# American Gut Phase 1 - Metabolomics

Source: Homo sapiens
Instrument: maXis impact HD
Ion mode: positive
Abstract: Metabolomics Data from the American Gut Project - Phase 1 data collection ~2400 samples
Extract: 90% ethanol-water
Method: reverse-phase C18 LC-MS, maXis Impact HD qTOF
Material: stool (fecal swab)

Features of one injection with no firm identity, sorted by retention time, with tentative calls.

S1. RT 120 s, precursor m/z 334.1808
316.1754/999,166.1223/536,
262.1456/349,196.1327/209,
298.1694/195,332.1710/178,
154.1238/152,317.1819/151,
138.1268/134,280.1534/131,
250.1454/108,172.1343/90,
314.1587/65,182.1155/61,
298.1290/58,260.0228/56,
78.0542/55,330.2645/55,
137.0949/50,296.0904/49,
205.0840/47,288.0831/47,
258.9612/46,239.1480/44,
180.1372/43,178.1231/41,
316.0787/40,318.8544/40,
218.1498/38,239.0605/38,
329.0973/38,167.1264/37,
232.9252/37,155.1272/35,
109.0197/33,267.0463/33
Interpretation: Small ions: 138.1268 C9H16N+, 78.0542 C2H8NO2+. Formula: undetermined. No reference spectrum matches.

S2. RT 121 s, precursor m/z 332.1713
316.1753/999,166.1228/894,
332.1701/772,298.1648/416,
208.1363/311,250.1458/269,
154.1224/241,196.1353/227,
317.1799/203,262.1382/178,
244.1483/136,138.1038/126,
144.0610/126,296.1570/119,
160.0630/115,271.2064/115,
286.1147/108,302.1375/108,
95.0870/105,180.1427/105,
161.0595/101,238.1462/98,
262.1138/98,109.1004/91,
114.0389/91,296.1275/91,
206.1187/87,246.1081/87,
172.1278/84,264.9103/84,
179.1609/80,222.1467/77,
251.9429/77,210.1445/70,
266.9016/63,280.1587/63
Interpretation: Small ions: 166.1228 C10H16NO+, 109.1004 C8H13+. Formula: undetermined. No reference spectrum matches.

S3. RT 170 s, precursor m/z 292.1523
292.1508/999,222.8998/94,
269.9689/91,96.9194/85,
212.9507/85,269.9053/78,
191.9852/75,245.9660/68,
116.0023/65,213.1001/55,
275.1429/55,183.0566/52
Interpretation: Tentative composition C14H23NNaO4+. This ion alone may not settle the call.

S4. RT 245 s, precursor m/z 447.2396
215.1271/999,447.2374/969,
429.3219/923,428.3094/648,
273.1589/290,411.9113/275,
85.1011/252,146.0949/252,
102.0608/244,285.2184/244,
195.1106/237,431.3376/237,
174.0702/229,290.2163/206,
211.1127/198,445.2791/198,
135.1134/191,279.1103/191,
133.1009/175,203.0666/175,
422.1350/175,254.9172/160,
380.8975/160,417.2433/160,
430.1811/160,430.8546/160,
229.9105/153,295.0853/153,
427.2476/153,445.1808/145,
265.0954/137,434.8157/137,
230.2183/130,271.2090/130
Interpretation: Neutral losses: C6H8O6 to 271.2090. Small ions: 133.1009 C10H13+, 85.1011 C6H13+. Formula: undetermined. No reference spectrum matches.

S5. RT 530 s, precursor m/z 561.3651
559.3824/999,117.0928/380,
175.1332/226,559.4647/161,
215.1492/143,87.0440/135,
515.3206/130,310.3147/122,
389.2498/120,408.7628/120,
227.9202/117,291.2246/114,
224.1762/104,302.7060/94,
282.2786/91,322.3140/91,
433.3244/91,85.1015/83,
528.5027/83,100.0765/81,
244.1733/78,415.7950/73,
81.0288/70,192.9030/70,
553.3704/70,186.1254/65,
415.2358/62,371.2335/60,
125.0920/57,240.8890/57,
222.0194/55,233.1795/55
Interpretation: Neutral losses: C2H6O to 515.3206. Small ions: 87.0440 C4H7O2+, 85.1015 C6H13+. Formula: undetermined. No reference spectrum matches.
